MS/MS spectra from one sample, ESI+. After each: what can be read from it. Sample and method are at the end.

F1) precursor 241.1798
x=81.070 y=42.5 C6H9+ / x=109.101 y=37.4 C8H13+ / x=113.097 y=54.3 C7H13O+ / x=121.101 y=46.7 C9H13+ / x=135.044 y=36.6 / x=135.117 y=35.9 C10H15+ / x=149.122 y=37.6 / x=223.169 y=100.0
Composition C14H25O3+; not identified further. The spectrum may be mixed. RT = 23.2 min Energy setting: 25.

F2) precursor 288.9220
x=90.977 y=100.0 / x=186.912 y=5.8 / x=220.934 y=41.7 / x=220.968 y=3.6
Likely inorganic or metal-containing ion. RT = 23.2 min Energy setting: 25.

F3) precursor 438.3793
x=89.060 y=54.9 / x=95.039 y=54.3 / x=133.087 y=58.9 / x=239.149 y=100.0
Best ion formula, uncertain: C23H52NO6+. This scan alone may not settle the call. RT = 23.2 min Energy setting: 25.

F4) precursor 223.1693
x=81.071 y=47.5 C6H9+ / x=95.086 y=31.8 C7H11+ / x=105.107 y=31.3 / x=121.102 y=45.6 C9H13+ / x=164.931 y=100.0 / x=187.148 y=36.0 C14H19+ loss of 2 H2O / x=223.170 y=77.5 C14H23O2+ precursor
Best ion formula, uncertain: C14H23O2+. RT = 23.2 min Energy setting: 25.

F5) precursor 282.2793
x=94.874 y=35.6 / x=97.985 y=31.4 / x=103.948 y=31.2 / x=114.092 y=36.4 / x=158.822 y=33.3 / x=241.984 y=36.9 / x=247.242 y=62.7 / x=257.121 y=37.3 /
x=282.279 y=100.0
Best ion formula, uncertain: C18H36NO+. Much of the strong signal is not assigned to this ion. RT = 23.2 min Energy setting: 25.

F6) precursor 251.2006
x=81.071 y=18.8 C6H9+ / x=85.102 y=8.0 C6H13+ / x=91.054 y=8.8 C7H7+ / x=93.070 y=12.7 C7H9+ / x=95.086 y=18.0 C7H11+ / x=97.065 y=9.1 C6H9O+ / x=99.081 y=13.3 C6H11O+ / x=102.021 y=9.4 /
x=107.086 y=17.8 C8H11+ / x=119.086 y=20.6 C9H11+ / x=121.101 y=19.3 C9H13+ / x=123.081 y=11.7 C8H11O+ / x=127.112 y=9.4 C8H15O+ / x=131.086 y=11.8 C10H11+ / x=135.080 y=10.7 C9H11O+ / x=141.127 y=11.2 C9H17O+ /
x=149.096 y=9.8 C10H13O+ / x=149.133 y=9.8 C11H17+ / x=159.116 y=8.9 / x=167.144 y=9.4 C11H19O+ loss of C5H8O / x=215.180 y=23.5 C16H23+ loss of 2 H2O / x=223.977 y=26.8 / x=233.190 y=33.0 C16H25O+ loss of H2O / x=241.987 y=76.8 /
x=251.201 y=100.0 C16H27O2+ precursor
Composition C16H27O2+; not identified further. RT = 23.2 min Energy setting: 25.

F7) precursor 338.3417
x=81.071 y=11.5 C6H9+ / x=83.086 y=13.2 C6H11+ / x=88.113 y=100.0 C5H14N+ / x=97.102 y=12.2 C7H13+ / x=109.101 y=9.4 C8H13+ / x=111.118 y=8.3 C8H15+ / x=135.117 y=15.7 C10H15+ / x=194.949 y=10.8 /
x=303.306 y=22.6 C22H39+ loss of H2O + NH3 / x=338.342 y=37.6 C22H44NO+ precursor
Probably FA 22:1 amide, C22H43NO, as [M+H]+. RT = 23.2 min Energy setting: 25.

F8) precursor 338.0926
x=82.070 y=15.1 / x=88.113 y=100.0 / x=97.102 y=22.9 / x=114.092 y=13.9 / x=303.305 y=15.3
By mass alone: 114.092 C6H12NO+, 97.102 C7H13+, 88.113 C5H14N+. The spectrum may be mixed. RT = 23.2 min Energy setting: 25.

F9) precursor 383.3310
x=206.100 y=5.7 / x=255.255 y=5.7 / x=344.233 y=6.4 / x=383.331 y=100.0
Best ion formula, uncertain: C27H43O+. This scan alone may not settle the call. RT = 23.2 min Energy setting: 25.

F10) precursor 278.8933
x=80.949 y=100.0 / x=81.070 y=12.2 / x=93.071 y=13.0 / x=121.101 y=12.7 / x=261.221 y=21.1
Likely inorganic or metal-containing ion. This scan alone may not settle the call. The spectrum may be mixed. RT = 23.2 min Energy setting: 25.

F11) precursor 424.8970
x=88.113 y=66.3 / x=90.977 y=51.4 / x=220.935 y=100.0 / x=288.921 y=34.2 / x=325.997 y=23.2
Likely inorganic or metal-containing ion. The spectrum may be mixed. RT = 23.2 min Energy setting: 25.

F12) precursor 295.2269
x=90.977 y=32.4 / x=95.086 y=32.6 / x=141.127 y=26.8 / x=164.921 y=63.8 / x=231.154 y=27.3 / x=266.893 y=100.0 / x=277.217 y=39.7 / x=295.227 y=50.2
Best ion formula, uncertain: C18H31O3+. The call may need more than this one scan. Much of the strong signal is not assigned to this ion. The spectrum may be mixed. RT = 23.2 min Energy setting: 25.

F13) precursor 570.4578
x=89.060 y=75.1 C4H9O2+ / x=133.086 y=100.0 C6H13O3+ / x=177.112 y=56.3 / x=290.205 y=33.0 / x=371.227 y=41.4 / x=403.707 y=40.5
Likely formula C29H60O9 ([M+NH4]+, ion C29H64NO9+). This scan alone may not settle the call. RT = 23.2 min Energy setting: 25.
Possible structures for C29H60O9 [M+NH4]+ (probability): CCCCCCCCCCCCCOCCOCCOCCOCCOCCOCCOCCOCCO (0.05) | CCCCCCCOCCOCCOCCOCCOCCOCCOCCOCCOCCCCCC (0.03) | CCCCCCCCOCCOCCOCCOCCOCCOCCOCCOCCOCCCCC (0.03) | not listed (0.89)

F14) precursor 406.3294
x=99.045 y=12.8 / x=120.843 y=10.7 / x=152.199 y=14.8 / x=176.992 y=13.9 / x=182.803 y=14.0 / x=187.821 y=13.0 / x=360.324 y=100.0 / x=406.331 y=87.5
Best ion formula, uncertain: C23H45NNaO3+. This scan alone may not settle the call. RT = 23.3 min Energy setting: 25.

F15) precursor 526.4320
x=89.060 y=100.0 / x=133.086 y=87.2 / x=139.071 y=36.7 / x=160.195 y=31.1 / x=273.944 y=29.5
Best ion formula, uncertain: C27H60NO8+. This scan alone may not settle the call. RT = 23.3 min Energy setting: 25.

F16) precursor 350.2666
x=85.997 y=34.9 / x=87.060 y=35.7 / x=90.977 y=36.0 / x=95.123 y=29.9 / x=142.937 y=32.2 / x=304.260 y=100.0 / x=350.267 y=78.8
Best ion formula, uncertain: C19H37NNaO3+. This scan alone may not settle the call. RT = 23.3 min Energy setting: 25.

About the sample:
Species: Homo sapiens
MS platform: Thermo Q Exactive Orbitrap
Genotype: STBD1 knockdown (shSTBD1)
Medium: DMEM with 10% fetal bovine serum
Strain: RCC4
Method: positive ion mode
Extract: methanol-chloroform lipid extraction
Material: renal cancer cells
Title: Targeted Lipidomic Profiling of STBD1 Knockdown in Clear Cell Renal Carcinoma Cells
